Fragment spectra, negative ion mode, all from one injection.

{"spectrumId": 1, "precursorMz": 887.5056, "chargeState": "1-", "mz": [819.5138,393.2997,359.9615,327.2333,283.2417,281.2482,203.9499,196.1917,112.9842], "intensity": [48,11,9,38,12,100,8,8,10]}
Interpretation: Best ion formula, uncertain: C47H77NaO12P-. RT 6.7 min. CE 25.
Fragment ions: 281.2482 C18H33O2-; 327.2333 C22H31O2-; 393.2997 C22H42NaO4-

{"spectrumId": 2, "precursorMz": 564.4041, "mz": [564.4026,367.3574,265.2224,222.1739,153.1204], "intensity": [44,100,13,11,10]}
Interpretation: Probably LPE 24:0, C29H60NO7P, as [M-H]-. Confidence 0.78. RT 6.8 min. CE 25.
Fragment ions: 367.3574 C24H47O2-; 564.4026 precursor

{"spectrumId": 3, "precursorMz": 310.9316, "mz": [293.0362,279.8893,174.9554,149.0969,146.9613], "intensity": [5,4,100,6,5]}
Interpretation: Reads as inorganic or metal-containing ion. Confidence 0.65. The spectrum may be mixed. RT 6.4 min. CE 25.

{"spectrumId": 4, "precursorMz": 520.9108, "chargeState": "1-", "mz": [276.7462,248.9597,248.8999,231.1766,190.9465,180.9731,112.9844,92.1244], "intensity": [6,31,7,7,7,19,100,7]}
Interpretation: Reads as inorganic or metal-containing ion. Confidence 0.80. RT 6.4 min. CE 25.

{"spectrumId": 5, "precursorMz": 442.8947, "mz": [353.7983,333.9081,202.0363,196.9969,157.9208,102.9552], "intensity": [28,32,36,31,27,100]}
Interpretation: Reads as inorganic or metal-containing ion. Confidence 0.65. RT 6.2 min. CE 25.

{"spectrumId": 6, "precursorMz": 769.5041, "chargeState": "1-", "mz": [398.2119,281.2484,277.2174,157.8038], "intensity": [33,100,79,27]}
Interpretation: C42H74O10P-; most likely C42H75O10P as [M-H]-. No structure assigned. A better scan would help confirm this. Confidence 0.87. RT 6.3 min. CE 25.
Fragment ions: 277.2174 C18H29O2-; 281.2484 C18H33O2-

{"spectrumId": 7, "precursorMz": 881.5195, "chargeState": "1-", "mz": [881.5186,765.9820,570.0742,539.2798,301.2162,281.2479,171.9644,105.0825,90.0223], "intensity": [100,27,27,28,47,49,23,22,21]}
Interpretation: C47H78O13P-; most likely C47H79O13P as [M-H]-. No structure assigned. RT 6.5 min. CE 25.

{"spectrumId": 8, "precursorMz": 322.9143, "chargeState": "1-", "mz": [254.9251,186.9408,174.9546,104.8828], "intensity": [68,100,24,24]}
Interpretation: Likely salt cluster ion: C2H6O7F3Na2K2-. Confidence 0.97. RT 6.3 min. CE 25.

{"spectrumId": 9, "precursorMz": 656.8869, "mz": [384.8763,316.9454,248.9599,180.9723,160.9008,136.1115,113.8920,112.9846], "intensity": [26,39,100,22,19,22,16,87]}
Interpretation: Reads as inorganic or metal-containing ion. Confidence 0.80. RT 6.5 min. CE 25.

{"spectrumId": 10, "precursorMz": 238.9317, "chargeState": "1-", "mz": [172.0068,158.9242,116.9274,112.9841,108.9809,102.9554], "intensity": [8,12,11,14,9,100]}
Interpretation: Reads as inorganic or metal-containing ion. A better scan would help confirm this. Confidence 0.78. The spectrum may be mixed. RT 6.3 min. CE 25.

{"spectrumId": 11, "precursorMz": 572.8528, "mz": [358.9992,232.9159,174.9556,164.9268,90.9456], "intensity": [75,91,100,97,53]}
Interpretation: Reads as inorganic or metal-containing ion. Confidence 0.65. RT 6.8 min. CE 25.

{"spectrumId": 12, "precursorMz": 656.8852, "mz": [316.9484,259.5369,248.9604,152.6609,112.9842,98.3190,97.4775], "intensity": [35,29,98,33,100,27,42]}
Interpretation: Likely salt cluster ion: C10O10F15Na4-. Confidence 0.60. RT 6.7 min. CE 25.

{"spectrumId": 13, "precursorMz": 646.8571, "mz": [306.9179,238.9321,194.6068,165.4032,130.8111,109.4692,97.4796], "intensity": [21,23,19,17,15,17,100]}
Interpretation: Reads as inorganic or metal-containing ion. A better scan would help confirm this. Confidence 0.78. RT 6.8 min. CE 25.

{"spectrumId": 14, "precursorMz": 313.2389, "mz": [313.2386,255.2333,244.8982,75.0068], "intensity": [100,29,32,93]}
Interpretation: Best ion formula, uncertain: C18H33O4-. A better scan would help confirm this. RT 6.6 min. CE 25.

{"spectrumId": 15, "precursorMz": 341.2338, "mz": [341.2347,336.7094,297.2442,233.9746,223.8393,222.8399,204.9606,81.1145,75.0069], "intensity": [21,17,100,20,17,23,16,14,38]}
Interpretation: Best ion formula, uncertain: C19H33O5-. Much of the strong signal is not assigned to this ion. RT 6.4 min. CE 25.

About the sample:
Organism: Homo sapiens
Mass spectrometer: Thermo Q Exactive Orbitrap
Sample: blank injection
Run details: genotype: control shRNA (shNC); material: renal cancer cells; method: negative ion mode; strain: RCC4; medium: DMEM with 10% fetal bovine serum; extract: methanol-chloroform lipid extraction
Study: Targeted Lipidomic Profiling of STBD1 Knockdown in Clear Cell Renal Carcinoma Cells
